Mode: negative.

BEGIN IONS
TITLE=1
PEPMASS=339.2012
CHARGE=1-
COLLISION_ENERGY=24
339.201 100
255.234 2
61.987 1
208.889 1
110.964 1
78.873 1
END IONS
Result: Tentative composition C19H31O3S-. This scan alone may not settle the call. tR 629 s.

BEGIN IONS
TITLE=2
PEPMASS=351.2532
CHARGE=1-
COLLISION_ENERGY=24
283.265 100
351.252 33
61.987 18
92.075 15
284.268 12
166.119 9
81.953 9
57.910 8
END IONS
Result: Tentative composition C21H35O4-. (p = 0.62). tR 630 s.

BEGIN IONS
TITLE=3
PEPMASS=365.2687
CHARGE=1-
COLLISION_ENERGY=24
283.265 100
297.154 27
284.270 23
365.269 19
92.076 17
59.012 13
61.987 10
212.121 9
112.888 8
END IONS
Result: Formula candidates: C22H37O4- (score 0.35, explains 37%). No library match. tR 630 s.

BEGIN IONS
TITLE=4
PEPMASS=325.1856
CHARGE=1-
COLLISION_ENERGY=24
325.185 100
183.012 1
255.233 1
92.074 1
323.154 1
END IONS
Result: Ion formula C18H29O3S-; adduct and structure open. This scan alone may not settle the call. tR 631 s.

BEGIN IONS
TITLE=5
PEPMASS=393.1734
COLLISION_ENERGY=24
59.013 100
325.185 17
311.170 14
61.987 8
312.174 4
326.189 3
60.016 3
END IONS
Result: Formula candidates: C21H29O5S- (score 0.42, explains 83%); C21H26FO6- (score 0.33, explains 83%). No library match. tR 632 s.

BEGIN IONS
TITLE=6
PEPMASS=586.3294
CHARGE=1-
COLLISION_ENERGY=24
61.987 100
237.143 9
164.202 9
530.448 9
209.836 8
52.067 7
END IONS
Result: Formula candidates: C33H49NO6P- (score 0.17, explains 53%). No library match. tR 632 s.

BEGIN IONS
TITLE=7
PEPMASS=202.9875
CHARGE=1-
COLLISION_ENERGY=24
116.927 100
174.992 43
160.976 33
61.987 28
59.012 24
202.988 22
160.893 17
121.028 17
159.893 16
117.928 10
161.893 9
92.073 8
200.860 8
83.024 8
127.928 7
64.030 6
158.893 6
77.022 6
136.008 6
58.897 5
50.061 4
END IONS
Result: Mass differences fit CO to 174.992, C2H2O to 160.976. No confident formula. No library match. tR 633 s.

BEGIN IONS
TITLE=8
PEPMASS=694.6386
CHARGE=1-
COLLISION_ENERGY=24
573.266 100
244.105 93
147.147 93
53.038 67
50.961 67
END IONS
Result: Tentative composition C43H84NO5-. This scan alone may not settle the call. Some main peaks are unassigned, so the spectrum may be mixed. tR 633 s.

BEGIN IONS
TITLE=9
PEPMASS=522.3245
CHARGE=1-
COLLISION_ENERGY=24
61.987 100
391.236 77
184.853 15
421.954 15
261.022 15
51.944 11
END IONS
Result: No confident formula. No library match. tR 633 s.

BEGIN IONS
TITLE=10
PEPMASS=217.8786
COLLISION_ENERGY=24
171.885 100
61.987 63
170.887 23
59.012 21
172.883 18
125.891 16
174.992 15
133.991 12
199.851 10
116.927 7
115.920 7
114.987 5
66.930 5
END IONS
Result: Likely inorganic or metal-containing ion. (p = 0.80). tR 633 s.

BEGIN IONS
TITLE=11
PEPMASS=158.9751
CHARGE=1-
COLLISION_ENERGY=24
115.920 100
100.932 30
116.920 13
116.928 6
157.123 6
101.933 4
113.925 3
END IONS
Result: Likely inorganic or metal-containing ion. (p = 0.80). tR 634 s.

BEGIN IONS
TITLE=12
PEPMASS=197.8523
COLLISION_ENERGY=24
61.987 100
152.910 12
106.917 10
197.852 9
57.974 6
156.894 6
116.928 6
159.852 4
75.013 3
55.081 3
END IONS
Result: Likely inorganic or metal-containing ion. (p = 0.80). tR 634 s.

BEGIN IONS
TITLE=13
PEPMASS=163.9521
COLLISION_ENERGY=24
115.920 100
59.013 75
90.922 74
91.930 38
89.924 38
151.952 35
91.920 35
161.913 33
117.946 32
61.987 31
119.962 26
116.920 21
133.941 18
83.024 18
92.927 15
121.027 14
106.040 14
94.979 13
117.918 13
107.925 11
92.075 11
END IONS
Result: Likely inorganic or metal-containing ion. (p = 0.80). tR 634 s.

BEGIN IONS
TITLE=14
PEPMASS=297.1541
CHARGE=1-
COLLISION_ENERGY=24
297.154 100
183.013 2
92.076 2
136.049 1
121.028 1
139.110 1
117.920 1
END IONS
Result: Ion formula C16H25O3S-; adduct and structure open. This scan alone may not settle the call. tR 635 s.

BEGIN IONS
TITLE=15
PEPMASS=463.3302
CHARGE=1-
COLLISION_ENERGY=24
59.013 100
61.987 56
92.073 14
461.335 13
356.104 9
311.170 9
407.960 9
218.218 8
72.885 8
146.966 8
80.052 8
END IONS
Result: Formula candidates: C25H43N4O4- (score 0.12, explains 53%). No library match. tR 635 s.

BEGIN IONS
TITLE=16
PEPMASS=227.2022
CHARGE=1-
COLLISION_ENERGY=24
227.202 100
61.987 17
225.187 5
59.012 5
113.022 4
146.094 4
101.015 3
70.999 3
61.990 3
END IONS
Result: Tentative composition C14H27O2-. tR 637 s.

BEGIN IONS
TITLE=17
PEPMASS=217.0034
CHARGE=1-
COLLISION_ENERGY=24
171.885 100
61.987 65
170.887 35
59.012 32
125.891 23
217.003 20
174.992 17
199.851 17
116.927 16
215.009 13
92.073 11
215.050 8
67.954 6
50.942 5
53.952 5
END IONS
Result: No confident formula. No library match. The spectrum may be mixed. tR 637 s.

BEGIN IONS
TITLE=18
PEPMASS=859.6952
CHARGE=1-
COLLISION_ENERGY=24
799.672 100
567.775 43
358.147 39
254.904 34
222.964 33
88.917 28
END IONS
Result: Tentative composition C48H96N2O8P-. tR 637 s.

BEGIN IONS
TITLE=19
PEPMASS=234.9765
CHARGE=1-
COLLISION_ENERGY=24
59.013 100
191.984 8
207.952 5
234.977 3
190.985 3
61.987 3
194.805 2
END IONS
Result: Formula candidates: C6H4ClN2O6- (score 0.43, explains 57%). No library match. tR 637 s.

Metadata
Organism: Homo sapiens
Acquired on: Thermo Q Exactive Orbitrap
Run details: material: cultured cells; strain: K562; genotype: IFITM3 overexpression; chromatography: Reversed phase; ACQUITY UPLC HSS T3 (150 x 2.1mm,1.8um); group: K562 Oe-IFITM3
Study: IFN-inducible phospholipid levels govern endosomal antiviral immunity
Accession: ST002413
